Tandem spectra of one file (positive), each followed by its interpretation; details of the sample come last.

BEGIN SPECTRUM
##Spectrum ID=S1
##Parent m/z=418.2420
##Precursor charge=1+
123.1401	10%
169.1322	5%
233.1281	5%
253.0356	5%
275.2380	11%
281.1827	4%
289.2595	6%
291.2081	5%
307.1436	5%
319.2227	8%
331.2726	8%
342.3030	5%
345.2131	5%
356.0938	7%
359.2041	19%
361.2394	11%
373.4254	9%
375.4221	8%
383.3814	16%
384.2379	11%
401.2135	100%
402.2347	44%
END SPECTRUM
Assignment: Ion formula C20H36NO8+; adduct and structure open. This scan alone may not settle the call. Retention 3.5 min.

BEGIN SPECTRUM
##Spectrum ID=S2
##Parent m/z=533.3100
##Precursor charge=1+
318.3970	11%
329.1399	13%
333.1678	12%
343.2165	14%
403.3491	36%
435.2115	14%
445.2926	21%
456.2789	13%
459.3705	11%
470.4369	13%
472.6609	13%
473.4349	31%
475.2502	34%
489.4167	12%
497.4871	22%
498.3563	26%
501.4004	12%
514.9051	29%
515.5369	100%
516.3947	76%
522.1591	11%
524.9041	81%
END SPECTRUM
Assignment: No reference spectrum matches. Formula: undetermined. Retention 3.5 min.

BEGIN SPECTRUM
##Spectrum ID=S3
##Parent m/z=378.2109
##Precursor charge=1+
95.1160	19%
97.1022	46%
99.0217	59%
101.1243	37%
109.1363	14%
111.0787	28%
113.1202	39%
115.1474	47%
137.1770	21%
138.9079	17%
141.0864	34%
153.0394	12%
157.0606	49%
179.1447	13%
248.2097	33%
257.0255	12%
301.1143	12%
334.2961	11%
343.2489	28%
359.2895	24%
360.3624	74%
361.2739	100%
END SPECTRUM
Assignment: Ion formula probably C17H32NO8+. This scan alone may not settle the call. Much of the strong signal is not assigned to this ion. Retention 3.6 min.

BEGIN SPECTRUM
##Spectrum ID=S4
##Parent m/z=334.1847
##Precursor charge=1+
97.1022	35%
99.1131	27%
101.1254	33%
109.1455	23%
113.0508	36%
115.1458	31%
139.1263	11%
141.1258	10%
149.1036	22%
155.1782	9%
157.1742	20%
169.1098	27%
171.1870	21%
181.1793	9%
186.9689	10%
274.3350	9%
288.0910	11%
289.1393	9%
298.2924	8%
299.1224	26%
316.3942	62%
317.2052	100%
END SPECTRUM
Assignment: Ion formula C15H28NO7+; adduct and structure open. This scan alone may not settle the call. Much of the strong signal is not assigned to this ion. Retention 3.6 min.

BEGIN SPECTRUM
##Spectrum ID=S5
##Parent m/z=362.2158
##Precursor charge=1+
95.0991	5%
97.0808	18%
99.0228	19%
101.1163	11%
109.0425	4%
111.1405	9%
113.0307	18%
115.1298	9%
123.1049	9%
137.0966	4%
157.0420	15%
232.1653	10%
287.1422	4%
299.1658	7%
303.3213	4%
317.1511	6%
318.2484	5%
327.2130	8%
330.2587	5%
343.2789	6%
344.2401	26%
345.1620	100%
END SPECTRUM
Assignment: Ion formula C17H32NO7+; adduct and structure open. This scan alone may not settle the call. Much of the strong signal is not assigned to this ion. Retention 3.6 min.

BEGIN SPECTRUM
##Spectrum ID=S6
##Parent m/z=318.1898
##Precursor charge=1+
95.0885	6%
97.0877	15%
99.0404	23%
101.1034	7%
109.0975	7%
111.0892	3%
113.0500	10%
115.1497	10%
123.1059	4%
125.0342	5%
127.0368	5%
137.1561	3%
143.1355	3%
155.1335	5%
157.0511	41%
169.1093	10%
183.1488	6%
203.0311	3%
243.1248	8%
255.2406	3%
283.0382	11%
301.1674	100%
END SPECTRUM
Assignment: Ion formula probably C15H28NO6+. This scan alone may not settle the call. Retention 3.6 min.

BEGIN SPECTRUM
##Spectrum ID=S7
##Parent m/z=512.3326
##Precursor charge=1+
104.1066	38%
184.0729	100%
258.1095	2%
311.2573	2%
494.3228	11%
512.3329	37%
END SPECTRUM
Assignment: Tentatively the lipid LPC 16:0;O (C24H50NO8P, [M+H]+). Estimated probability 0.99. Retention 3.7 min.
Assigned peaks: 512.3329 C24H51NO8P+ (precursor); 494.3228 C24H49NO7P+ (loss of H2O); 184.0729 C5H15NO4P+; 104.1066 C5H14NO+

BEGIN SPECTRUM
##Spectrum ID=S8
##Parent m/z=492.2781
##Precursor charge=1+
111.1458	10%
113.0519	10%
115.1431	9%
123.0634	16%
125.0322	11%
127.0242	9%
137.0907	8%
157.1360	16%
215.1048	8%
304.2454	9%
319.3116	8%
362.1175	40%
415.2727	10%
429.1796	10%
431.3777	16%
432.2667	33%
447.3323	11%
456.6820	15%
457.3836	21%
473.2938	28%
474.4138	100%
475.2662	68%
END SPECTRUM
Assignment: Ion formula C23H42NO10+; adduct and structure open. This scan alone may not settle the call. Much of the strong signal is not assigned to this ion. Retention 3.8 min.

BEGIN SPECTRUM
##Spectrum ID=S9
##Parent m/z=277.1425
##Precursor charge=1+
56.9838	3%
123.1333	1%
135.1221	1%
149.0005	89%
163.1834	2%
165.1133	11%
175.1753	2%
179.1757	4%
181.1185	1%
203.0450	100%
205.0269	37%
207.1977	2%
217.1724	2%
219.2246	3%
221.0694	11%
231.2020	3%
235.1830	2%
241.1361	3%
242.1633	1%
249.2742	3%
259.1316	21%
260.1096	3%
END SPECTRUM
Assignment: Ion formula C16H21O4+; adduct and structure open. This scan alone may not settle the call. Much of the strong signal is not assigned to this ion. Retention 3.9 min.

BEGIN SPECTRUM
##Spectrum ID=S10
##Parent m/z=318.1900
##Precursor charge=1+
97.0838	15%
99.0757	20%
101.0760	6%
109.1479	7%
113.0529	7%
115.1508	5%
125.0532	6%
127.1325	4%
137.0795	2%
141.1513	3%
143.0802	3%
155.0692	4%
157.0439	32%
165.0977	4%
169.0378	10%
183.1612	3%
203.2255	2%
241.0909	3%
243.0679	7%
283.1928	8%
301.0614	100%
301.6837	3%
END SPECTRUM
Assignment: Ion formula C15H28NO6+; adduct and structure open. This scan alone may not settle the call. Much of the strong signal is not assigned to this ion. Retention 4.0 min.

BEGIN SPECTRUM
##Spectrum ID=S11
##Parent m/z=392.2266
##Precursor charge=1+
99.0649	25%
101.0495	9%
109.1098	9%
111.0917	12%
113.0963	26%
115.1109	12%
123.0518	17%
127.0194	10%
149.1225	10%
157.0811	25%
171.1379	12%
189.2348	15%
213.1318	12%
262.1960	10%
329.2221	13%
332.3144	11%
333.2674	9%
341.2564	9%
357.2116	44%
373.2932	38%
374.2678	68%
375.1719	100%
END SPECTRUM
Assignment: Ion formula probably C18H34NO8+. This scan alone may not settle the call. Retention 4.1 min.

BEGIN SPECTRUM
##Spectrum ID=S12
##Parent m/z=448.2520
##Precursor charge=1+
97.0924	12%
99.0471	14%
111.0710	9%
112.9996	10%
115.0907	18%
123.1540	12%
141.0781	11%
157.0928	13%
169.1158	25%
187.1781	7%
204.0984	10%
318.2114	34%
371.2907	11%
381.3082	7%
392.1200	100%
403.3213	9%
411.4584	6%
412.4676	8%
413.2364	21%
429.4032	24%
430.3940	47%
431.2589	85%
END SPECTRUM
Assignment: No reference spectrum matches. Formula: undetermined. Retention 4.1 min.

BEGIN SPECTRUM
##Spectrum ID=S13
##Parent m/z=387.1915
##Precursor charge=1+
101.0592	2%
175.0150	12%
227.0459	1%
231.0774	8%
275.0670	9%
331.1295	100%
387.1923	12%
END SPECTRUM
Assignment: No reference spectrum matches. Ranked ion formulas (unconfirmed): C19H32O6P+ (100% of fragment height); C24H28NaO3+ (100% of fragment height). If C19H32O6P+: fragment formulas: 331.1295 C15H24O6P+, 275.0670 C11H16O6P+, 231.0774 C10H16O4P+, 175.0150 C6H8O4P+. Precursor loses C4H8 to 331.1295. Retention 4.2 min.

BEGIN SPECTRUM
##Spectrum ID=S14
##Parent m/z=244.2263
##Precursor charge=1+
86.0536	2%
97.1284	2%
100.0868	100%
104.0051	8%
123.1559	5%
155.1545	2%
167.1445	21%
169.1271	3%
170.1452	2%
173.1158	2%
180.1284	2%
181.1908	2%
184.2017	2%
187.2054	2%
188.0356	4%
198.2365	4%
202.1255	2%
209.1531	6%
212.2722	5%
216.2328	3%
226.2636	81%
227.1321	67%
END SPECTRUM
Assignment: Ion formula probably C14H30NO2+. Much of the strong signal is not assigned to this ion. Retention 4.3 min.

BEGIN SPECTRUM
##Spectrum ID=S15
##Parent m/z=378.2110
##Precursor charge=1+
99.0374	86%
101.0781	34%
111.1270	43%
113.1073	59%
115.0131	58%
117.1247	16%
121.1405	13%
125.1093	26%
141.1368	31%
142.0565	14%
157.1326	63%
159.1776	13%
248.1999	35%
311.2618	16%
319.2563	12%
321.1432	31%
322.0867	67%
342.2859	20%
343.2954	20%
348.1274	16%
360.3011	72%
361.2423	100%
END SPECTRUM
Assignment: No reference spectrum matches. Formula: undetermined. Small ions: 113.1073 C6H13N2+. Retention 4.3 min.

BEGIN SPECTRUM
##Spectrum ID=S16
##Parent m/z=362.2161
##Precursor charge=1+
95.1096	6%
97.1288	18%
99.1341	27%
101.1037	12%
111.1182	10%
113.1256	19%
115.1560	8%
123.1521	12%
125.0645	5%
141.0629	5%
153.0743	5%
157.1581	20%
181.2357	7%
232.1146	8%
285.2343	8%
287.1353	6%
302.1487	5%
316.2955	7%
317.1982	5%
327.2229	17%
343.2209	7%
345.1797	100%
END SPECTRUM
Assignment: Ion formula C17H32NO7+; adduct and structure open. This scan alone may not settle the call. Retention 4.3 min.

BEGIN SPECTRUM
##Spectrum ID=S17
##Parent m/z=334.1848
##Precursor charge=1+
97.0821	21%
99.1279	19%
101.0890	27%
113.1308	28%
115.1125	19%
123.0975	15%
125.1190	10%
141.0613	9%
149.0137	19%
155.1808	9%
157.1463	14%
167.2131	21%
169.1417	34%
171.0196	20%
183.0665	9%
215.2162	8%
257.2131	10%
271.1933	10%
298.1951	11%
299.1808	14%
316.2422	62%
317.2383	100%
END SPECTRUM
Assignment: Ion formula C15H28NO7+; adduct and structure open. This scan alone may not settle the call. Much of the strong signal is not assigned to this ion. Retention 4.4 min.

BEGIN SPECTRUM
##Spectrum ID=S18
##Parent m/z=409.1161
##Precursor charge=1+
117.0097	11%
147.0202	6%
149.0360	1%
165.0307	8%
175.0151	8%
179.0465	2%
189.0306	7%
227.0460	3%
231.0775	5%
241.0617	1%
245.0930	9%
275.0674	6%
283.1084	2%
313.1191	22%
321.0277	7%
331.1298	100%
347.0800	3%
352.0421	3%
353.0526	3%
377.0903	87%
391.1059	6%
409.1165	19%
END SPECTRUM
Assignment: Likely metal adduct ion. Estimated probability 0.80. Retention 4.4 min.

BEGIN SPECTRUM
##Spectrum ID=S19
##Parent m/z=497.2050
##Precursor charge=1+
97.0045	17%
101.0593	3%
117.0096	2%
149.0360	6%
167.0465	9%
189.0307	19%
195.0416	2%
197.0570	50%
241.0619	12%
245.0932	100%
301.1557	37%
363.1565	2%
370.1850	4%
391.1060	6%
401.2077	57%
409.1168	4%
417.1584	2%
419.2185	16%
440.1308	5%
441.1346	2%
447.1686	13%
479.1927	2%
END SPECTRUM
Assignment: Ion formula probably C21H39O9P2+. Estimated probability 0.51. Retention 4.4 min.
Assigned peaks: 447.1686 C20H33O7P2+ (loss of CH6O2); 401.2077 C20H34O6P+ (loss of CH5O3P); 301.1557 C15H26O4P+; 245.0932 C11H18O4P+; 241.0619 C11H14O4P+; 197.0570 C6H14O5P+; 189.0307 C7H10O4P+; 167.0465 C5H12O4P+; 149.0360 C5H10O3P+; 97.0045 CH6O3P+

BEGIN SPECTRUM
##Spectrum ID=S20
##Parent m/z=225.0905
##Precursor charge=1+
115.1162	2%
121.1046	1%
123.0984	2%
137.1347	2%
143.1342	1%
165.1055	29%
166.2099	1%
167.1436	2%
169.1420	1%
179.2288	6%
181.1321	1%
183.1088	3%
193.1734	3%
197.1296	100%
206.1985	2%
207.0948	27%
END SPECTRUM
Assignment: Ion formula C15H13O2+; adduct and structure open. This scan alone may not settle the call. Much of the strong signal is not assigned to this ion. Retention 4.4 min.

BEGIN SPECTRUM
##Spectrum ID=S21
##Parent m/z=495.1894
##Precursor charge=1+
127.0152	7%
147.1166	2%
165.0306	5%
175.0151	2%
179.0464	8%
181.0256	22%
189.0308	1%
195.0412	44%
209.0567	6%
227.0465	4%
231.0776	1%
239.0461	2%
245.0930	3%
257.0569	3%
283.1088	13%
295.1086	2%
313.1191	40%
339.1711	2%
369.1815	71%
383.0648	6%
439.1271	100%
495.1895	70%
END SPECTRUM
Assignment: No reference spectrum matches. Ranked ion formulas (unconfirmed): C21H37O9P2+ (100% of fragment height). Top candidate: [M+H]+ of C21H36O9P2. If C21H37O9P2+: assigned ions: 439.1271 C17H29O9P2+, 383.0648 C13H21O9P2+, 369.1815 C19H30O5P+, 313.1191 C15H22O5P+, 283.1088 C14H20O4P+, 227.0465 C10H12O4P+, 209.0567 C7H14O5P+, 195.0412 C6H12O5P+, 181.0256 C5H10O5P+, 179.0464 C6H12O4P+, 165.0306 C5H10O4P+, 127.0152 C2H8O4P+. Precursor loses C4H8 to 439.1271. Retention 4.5 min.

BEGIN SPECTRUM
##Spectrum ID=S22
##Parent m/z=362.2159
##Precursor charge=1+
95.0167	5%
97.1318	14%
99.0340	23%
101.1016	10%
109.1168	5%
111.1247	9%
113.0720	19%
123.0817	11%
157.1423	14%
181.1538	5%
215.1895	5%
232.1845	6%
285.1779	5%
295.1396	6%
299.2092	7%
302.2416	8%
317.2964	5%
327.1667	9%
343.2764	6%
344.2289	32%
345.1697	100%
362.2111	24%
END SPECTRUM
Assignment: Ion formula C17H32NO7+; adduct and structure open. This scan alone may not settle the call. Much of the strong signal is not assigned to this ion. Retention 4.7 min.

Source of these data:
Organism or sample type: Homo sapiens
MS platform: LTQ Velos ETD
Material: blood plasma
Method: LC-MS/MS lipidomics, positive mode
Project: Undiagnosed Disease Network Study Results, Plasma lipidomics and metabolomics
